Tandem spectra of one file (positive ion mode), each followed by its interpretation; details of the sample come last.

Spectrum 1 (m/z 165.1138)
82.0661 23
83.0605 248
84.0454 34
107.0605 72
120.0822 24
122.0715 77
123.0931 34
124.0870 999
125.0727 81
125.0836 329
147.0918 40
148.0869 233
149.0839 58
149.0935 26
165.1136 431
Ion formula probably C8H13N4+. The call may need more than this one scan. Estimated probability 0.74. tR 6.9 min.
Assigned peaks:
  165.1136 = C8H13N4+ precursor
  148.0869 = C8H10N3+ (NH3 lost)
  124.0870 = C6H10N3+ (C2H3N lost)
  122.0715 = C6H8N3+ (C2H5N lost)
  107.0605 = C6H7N2+ (C2H6N2 lost)
  83.0605 = C4H7N2+ (C4H6N2 lost)

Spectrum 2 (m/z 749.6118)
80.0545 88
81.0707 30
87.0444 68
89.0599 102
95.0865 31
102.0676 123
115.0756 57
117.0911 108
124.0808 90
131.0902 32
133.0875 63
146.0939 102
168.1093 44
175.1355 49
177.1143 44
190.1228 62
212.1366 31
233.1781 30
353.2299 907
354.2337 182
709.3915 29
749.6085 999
Low-mass fragments fit 117.0911 C6H13O2+, 115.0756 C6H11O2+, 89.0599 C4H9O2+, 87.0444 C4H7O2+. tR 6.9 min.

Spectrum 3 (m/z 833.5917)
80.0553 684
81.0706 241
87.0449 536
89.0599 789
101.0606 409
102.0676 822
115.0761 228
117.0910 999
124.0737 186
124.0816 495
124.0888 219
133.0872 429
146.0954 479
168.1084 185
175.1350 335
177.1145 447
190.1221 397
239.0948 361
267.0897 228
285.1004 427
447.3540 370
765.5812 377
Low-mass fragments fit 115.0761 C6H11O2+, 89.0599 C4H9O2+, 87.0449 C4H7O2+, 81.0706 C6H9+. tR 7.0 min.

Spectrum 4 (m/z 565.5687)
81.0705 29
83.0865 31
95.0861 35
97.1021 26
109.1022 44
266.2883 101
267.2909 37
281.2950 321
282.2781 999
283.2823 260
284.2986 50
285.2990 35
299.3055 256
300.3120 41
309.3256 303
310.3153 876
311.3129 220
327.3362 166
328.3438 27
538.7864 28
Likely N-[2-(hexadecanoylamino)ethyl]octadecanamide, CCCCCCCCCCCCCCCCCC(=O)NCCNC(=O)CCCCCCCCCCCCCCC or a close isomer (C36H72N2O2, [M+H]+). Class: Fatty Acyls. Estimated probability 0.73. tR 7.0 min.
Assigned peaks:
  327.3362 = C20H43N2O+
  309.3256 = C20H41N2+
  299.3055 = C18H39N2O+
  282.2781 = C18H36NO+
  281.2950 = C18H37N2+
Candidates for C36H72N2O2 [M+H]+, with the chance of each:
  N-[2-(hexadecanoylamino)ethyl]octadecanamide, CCCCCCCCCCCCCCCCCC(=O)NCCNC(=O)CCCCCCCCCCCCCCC: 0.73
  not listed: 0.27

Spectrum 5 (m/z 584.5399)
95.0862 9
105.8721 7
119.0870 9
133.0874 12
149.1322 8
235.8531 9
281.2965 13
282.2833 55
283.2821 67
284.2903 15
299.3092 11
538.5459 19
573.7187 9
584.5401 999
Low-mass fragments fit 149.1322 C11H17+, 95.0862 C7H11+. tR 7.0 min.

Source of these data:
Species: Zea mays with Bacillus subtilis
Acquired on: Q-Exactive
Preparation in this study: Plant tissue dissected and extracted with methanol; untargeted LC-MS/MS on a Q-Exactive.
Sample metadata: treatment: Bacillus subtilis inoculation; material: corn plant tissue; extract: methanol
Dataset: Corn-Bacillus Interaction V
Tags: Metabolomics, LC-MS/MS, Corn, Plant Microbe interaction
